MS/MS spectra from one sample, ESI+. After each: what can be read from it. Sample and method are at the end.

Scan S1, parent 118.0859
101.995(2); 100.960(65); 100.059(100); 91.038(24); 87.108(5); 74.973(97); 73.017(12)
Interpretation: Best ion formula, uncertain: C5H12NO2+. This scan alone may not settle the call. Some main peaks are unassigned, so the spectrum may be mixed. RT 7.0 min.

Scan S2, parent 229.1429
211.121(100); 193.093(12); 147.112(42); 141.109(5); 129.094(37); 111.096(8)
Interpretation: Best ion formula, uncertain: C12H21O4+. This scan alone may not settle the call. Some main peaks are unassigned, so the spectrum may be mixed. RT 7.0 min.

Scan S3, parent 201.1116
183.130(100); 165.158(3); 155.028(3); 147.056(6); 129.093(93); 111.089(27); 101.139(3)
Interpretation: Best ion formula, uncertain: C10H17O4+. This scan alone may not settle the call. Some main peaks are unassigned, so the spectrum may be mixed. RT 7.0 min.

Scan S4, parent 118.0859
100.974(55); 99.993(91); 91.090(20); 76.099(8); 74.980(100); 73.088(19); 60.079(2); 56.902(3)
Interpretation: Best ion formula, uncertain: C5H12NO2+. Some main peaks are unassigned, so the spectrum may be mixed. RT 7.0 min.

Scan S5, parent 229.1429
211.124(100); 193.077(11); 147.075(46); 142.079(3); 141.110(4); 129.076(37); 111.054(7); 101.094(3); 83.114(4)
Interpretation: Best ion formula, uncertain: C12H21O4+. This scan alone may not settle the call. Some main peaks are unassigned, so the spectrum may be mixed. RT 7.0 min.

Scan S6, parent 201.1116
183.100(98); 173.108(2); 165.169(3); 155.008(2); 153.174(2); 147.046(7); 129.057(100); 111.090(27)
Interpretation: Best ion formula, uncertain: C10H17O4+. This scan alone may not settle the call. Some main peaks are unassigned, so the spectrum may be mixed. RT 7.0 min.

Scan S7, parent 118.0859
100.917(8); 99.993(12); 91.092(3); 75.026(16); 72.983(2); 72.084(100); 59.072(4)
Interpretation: Best ion formula, uncertain: C5H12NO2+. RT 7.0 min.

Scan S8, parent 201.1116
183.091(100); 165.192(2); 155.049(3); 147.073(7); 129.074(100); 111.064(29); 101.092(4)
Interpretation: Best ion formula, uncertain: C10H17O4+. This scan alone may not settle the call. Some main peaks are unassigned, so the spectrum may be mixed. RT 7.0 min.

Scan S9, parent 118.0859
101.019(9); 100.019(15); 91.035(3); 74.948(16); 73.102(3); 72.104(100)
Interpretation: Best ion formula, uncertain: C5H12NO2+. Some main peaks are unassigned, so the spectrum may be mixed. RT 7.1 min.

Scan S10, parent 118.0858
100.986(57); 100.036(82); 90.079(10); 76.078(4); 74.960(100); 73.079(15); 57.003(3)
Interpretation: Best ion formula, uncertain: C5H12NO2+. Some main peaks are unassigned, so the spectrum may be mixed. RT 7.1 min.

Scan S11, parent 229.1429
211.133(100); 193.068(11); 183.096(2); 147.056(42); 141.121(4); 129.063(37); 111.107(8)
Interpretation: Best ion formula, uncertain: C12H21O4+. This scan alone may not settle the call. Estimated probability 0.88. RT 7.1 min.
Assigned peaks: m/z 211.133 C12H19O3+ loss of H2O

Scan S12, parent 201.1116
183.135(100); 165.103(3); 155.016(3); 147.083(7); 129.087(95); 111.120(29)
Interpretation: Best ion formula, uncertain: C10H17O4+. This scan alone may not settle the call. Some main peaks are unassigned, so the spectrum may be mixed. RT 7.1 min.

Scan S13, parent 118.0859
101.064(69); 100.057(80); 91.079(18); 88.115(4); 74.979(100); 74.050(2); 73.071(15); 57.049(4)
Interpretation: Best ion formula, uncertain: C5H12NO2+. This scan alone may not settle the call. Some main peaks are unassigned, so the spectrum may be mixed. RT 7.1 min.

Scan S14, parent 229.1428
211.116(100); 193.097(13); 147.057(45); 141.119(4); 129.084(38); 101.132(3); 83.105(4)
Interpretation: Best ion formula, uncertain: C12H21O4+. This scan alone may not settle the call. Some main peaks are unassigned, so the spectrum may be mixed. RT 7.1 min.

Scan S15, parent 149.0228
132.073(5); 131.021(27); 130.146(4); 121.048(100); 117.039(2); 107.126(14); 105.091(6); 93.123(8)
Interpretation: Best ion formula, uncertain: C8H5O3+. This scan alone may not settle the call. Some main peaks are unassigned, so the spectrum may be mixed. RT 7.1 min.

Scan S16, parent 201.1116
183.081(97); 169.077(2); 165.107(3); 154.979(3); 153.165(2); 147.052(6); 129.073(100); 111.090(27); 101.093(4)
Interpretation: Best ion formula, uncertain: C10H17O4+. This scan alone may not settle the call. Some main peaks are unassigned, so the spectrum may be mixed. RT 7.1 min.

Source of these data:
Sample origin: Homo sapiens
MS platform: LTQ Orbitrap Velos (Thermo Scientific)
Study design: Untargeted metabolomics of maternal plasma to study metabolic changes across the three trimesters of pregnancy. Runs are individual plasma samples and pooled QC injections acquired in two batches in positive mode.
Material: maternal plasma
Title: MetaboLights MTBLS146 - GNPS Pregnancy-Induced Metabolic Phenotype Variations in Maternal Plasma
Keywords: Homo sapiens
Repository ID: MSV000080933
